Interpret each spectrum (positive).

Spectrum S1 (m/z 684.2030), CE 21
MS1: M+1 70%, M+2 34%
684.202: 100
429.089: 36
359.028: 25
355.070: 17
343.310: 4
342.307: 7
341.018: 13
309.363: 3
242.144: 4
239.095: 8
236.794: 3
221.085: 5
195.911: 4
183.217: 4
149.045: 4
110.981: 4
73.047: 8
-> Reads as siloxane background ion. Confidence 0.95. It comes off at 529 s.

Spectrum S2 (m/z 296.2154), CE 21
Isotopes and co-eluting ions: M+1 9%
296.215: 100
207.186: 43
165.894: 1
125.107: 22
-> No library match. Formula candidates: C16H30N3S+, score 0.78. Assuming C16H30N3S+: fragment formulas: 207.186 C13H23N2+, 125.107 C7H13N2+. It comes off at 530 s.

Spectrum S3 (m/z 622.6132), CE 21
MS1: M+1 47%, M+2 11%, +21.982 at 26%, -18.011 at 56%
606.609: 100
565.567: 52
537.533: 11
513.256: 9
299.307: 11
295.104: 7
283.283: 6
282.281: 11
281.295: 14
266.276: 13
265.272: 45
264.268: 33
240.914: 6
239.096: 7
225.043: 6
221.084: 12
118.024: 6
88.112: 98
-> Best ion formula, uncertain: C40H80NO3+. Some main peaks are unassigned, so the spectrum may be mixed. It comes off at 531 s.

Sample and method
Organism or sample type: Homo sapiens; human cytomegalovirus
Mass spectrometer: Thermo Orbitrap Exploris 240
Method: positive mode, reversed phase C18
Time: 72 hours post infection
Strain: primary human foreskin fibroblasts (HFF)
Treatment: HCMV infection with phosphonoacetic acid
Dose: 100 ug/mL
Material: cultured primary fibroblast cells
Project: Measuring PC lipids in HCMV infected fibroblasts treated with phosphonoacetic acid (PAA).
